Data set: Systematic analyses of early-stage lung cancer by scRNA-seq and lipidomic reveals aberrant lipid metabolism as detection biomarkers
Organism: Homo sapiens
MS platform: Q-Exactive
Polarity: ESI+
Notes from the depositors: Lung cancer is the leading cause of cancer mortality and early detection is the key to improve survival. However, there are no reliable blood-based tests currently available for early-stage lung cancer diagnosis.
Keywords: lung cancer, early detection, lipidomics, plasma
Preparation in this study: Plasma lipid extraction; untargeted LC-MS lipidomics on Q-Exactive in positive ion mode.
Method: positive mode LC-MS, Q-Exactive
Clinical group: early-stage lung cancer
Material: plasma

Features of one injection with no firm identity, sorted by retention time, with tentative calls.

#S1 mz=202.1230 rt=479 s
202.123 100 C13H16NO+ precursor
174.092 44 C11H12NO+ (loss of C2H4)
175.095 4
What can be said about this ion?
Tentatively 6-ethoxy-2,4-dimethylquinoline, CCOc1ccc2nc(C)cc(C)c2c1 (C13H15NO, [M+H]+).
Possible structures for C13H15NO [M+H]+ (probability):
  6-ethoxy-2,4-dimethylquinoline, CCOc1ccc2nc(C)cc(C)c2c1 0.67
  other 0.33

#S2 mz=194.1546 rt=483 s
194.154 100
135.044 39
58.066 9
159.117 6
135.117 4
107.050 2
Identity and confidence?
Ion C12H20NO+, likely [M+H]+ of C12H19NO; structure open.

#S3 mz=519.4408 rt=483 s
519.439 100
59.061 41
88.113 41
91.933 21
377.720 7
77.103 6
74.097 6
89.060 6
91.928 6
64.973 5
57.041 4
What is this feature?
Ion formula C31H60NaO4+; adduct and structure open. Another ion of the same compound would help confirm this. Much of the strong signal is not assigned to this ion.

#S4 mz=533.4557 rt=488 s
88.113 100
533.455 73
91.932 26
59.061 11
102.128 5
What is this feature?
Ion formula C32H62NaO4+; adduct and structure open. Another ion of the same compound would help confirm this. Much of the strong signal is not assigned to this ion.

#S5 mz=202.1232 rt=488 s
202.123 100 C13H16NO+ precursor
174.092 45 C11H12NO+ (loss of C2H4)
175.095 4
What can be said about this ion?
Tentatively 6-ethoxy-2,4-dimethylquinoline, CCOc1ccc2nc(C)cc(C)c2c1 (C13H15NO, [M+H]+).
Possible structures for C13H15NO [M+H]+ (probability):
  6-ethoxy-2,4-dimethylquinoline, CCOc1ccc2nc(C)cc(C)c2c1 0.67
  other 0.33

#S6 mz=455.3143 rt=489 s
413.267 100 C24H38NaO4+ (loss of C3H6)
414.271 63
455.315 23 C27H44NaO4+ precursor
71.086 7 C5H11+
415.273 6
301.142 6 C16H22NaO4+
57.071 6 C4H9+
59.061 5
91.933 5
111.045 4 C6H7O2+
189.017 4 C8H6NaO4+
Which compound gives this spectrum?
Tentative composition C27H44NaO4+.
Possible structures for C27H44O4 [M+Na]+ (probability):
  1-O-hexadecyl 2-O-propan-2-yl benzene-1,2-dicarboxylate, CCCCCCCCCCCCCCCCOC(=O)c1ccccc1C(=O)OC(C)C 0.29
  other 0.71

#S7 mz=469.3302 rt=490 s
469.330 100 C28H46NaO4+ precursor
91.931 10
85.102 6 C6H13+
71.086 6 C5H11+
129.055 5 C6H9O3+
111.045 5 C6H7O2+
329.172 4 C18H26NaO4+
147.066 4 C6H11O4+
88.113 4
101.060 4 C5H9O2+
59.061 3
57.071 3 C4H9+
426.682 3
217.209 3
63.025 2
142.045 2
63.004 2
Identity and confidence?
Tentative composition C28H46NaO4+. Another ion of the same compound would help confirm this.

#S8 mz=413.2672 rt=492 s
413.267 100 C24H38NaO4+ precursor
301.142 14 C16H22NaO4+
59.061 3
91.933 3
88.113 2
103.072 2
Annotation?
[M+Na]+ of C24H38O4; a weak lead is Diisooctyl phthalate, CC(C)CCCCCOC(=O)c1ccccc1C(=O)OCCCCCC(C)C or something close to it. Likely class: Benzene and substituted derivatives.
Possible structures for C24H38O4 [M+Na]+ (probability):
  Dioctyl Phthalate, CCCCCCCCOC(=O)c1ccccc1C(=O)OCCCCCCCC 0.30
  Diisooctyl phthalate, CC(C)CCCCCOC(=O)c1ccccc1C(=O)OCCCCCC(C)C 0.07
  CCCCCCC(C)OC(=O)c1ccccc1C(=O)OC(C)CCCCCC 0.03
  other 0.60

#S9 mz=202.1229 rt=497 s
202.123 100 C13H16NO+ precursor
174.092 43 C11H12NO+ (loss of C2H4)
175.095 4
Best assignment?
Tentatively 6-ethoxy-2,4-dimethylquinoline, CCOc1ccc2nc(C)cc(C)c2c1 (C13H15NO, [M+H]+).
Possible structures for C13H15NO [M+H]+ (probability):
  6-ethoxy-2,4-dimethylquinoline, CCOc1ccc2nc(C)cc(C)c2c1 0.67
  other 0.33

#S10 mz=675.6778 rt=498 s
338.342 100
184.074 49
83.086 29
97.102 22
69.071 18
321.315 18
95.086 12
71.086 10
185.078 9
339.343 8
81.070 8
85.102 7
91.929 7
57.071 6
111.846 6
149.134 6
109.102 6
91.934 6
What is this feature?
Possibly a dimer of the ion at 338.342. Fragments with one fitting formula: 149.134 C11H17+, 109.102 C8H13+, 97.102 C7H13+, 95.086 C7H11+, 85.102 C6H13+, 83.086 C6H11+, 81.070 C6H9+, 71.086 C5H11+, 69.071 C5H9+, 57.071 C4H9+. No confident formula. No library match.

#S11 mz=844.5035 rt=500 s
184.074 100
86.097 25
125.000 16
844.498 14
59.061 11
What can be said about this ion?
Fragments with one fitting formula: 86.097 C5H12N+, 59.061 C2H7N2+. No confident formula. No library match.

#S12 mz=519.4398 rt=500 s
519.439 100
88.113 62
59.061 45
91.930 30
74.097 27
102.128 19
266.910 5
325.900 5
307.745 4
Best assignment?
Ion formula C31H60NaO4+; adduct and structure open. Another ion of the same compound would help confirm this. Much of the strong signal is not assigned to this ion.

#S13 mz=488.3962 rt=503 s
327.253 100 C19H35O4+
57.071 57 C4H9+
127.112 49 C8H15O+
328.257 14
109.102 12 C8H13+
67.055 6 C5H7+
59.061 4
What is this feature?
Tentative composition C27H54NO6+.

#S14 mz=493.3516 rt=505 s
493.351 100 C27H50NaO6+ precursor
102.128 33
327.253 23
57.071 22 C4H9+
127.112 19 C8H15O+
349.236 15 C19H34NaO4+
59.061 8
109.102 5 C8H13+
103.132 4
67.055 3 C5H7+
88.113 2
328.257 2
60.082 1
What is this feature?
Ion formula C27H50NaO6+; adduct and structure open.

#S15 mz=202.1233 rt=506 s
202.123 100 C13H16NO+ precursor
174.092 43 C11H12NO+ (loss of C2H4)
175.095 4
Best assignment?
Tentatively 6-ethoxy-2,4-dimethylquinoline, CCOc1ccc2nc(C)cc(C)c2c1 (C13H15NO, [M+H]+).
Possible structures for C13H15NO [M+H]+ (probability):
  6-ethoxy-2,4-dimethylquinoline, CCOc1ccc2nc(C)cc(C)c2c1 0.66
  other 0.34

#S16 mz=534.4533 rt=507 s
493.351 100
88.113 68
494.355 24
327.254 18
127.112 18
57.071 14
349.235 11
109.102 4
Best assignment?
Fragments with one fitting formula: 88.113 C5H14N+, 57.071 C4H9+. No confident formula. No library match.

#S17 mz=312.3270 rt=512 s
312.327 100 C20H42NO+ precursor
60.045 24 C2H6NO+
57.071 4 C4H9+
71.086 3 C5H11+
209.118 3
91.931 2
172.169 2
196.152 2
142.019 2
82.997 2
151.126 2
66.908 1
62.901 1
Annotation?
Tentative composition C20H42NO+. A better scan would help confirm this.
Possible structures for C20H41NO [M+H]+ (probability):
  N-octadecylacetamide, CCCCCCCCCCCCCCCCCCNC(C)=O 0.07
  4-hexadecylmorpholine, CCCCCCCCCCCCCCCCN1CCOCC1 0.04
  other 0.89

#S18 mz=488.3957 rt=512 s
327.254 100 C19H35O4+
57.071 46 C4H9+
127.112 43 C8H15O+
328.257 15
109.102 12 C8H13+
67.055 6 C5H7+
Best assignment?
Tentative composition C27H54NO6+.

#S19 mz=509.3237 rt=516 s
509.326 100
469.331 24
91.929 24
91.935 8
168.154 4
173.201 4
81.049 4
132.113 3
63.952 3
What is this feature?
Ion formula C27H50KO6+; adduct and structure open. Another ion of the same compound would help confirm this.

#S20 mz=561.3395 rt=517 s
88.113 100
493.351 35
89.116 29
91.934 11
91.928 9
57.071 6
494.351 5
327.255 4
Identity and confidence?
Fragments with one fitting formula: 88.113 C5H14N+, 57.071 C4H9+. No confident formula. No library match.

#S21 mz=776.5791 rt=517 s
184.074 100 C5H15NO4P+
86.097 15 C5H12N+
758.566 12
Identity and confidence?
Likely the lipid PC 34:1;O (C42H82NO9P, [M+H]+).

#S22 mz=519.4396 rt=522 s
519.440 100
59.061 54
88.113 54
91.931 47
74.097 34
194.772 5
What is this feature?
Ion formula C31H60NaO4+; adduct and structure open. Another ion of the same compound would help confirm this. Much of the strong signal is not assigned to this ion.

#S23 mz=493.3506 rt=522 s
493.351 100 C27H50NaO6+ precursor
127.112 20 C8H15O+
102.128 19
327.254 18
57.071 18 C4H9+
349.236 15 C19H34NaO4+
59.061 11
109.102 4 C8H13+
88.113 3
67.055 2 C5H7+
328.257 2
91.933 2
103.132 1
91.928 1
341.974 1
73.029 1 C3H5O2+
128.116 1
320.344 1
Annotation?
Tentative composition C27H50NaO6+.

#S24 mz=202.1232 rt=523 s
202.123 100 C13H16NO+ precursor
174.092 45 C11H12NO+ (loss of C2H4)
175.095 4
173.084 2
What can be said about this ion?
Tentatively 6-ethoxy-2,4-dimethylquinoline, CCOc1ccc2nc(C)cc(C)c2c1 (C13H15NO, [M+H]+).
Possible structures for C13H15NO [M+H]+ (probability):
  6-ethoxy-2,4-dimethylquinoline, CCOc1ccc2nc(C)cc(C)c2c1 0.66
  other 0.34

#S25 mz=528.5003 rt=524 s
59.061 100
71.086 51 C5H11+
57.071 50 C4H9+
85.102 43 C6H13+
129.055 30 C6H9O3+
311.259 25
101.060 20 C5H9O2+
111.045 18 C6H7O2+
147.066 17 C6H11O4+
511.475 12 C32H63O4+ (loss of NH3)
329.269 10 C19H37O4+
91.933 5
What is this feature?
Ion C32H66NO4+, likely [M+NH4]+ of C32H62O4; structure open. Likely class: Fatty Acyls.
Possible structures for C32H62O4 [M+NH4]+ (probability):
  bis(11-methyldodecyl) hexanedioate, CC(C)CCCCCCCCCCOC(=O)CCCCC(=O)OCCCCCCCCCCC(C)C 0.16
  ditridecyl hexanedioate, CCCCCCCCCCCCCOC(=O)CCCCC(=O)OCCCCCCCCCCCCC 0.12
  other 0.72
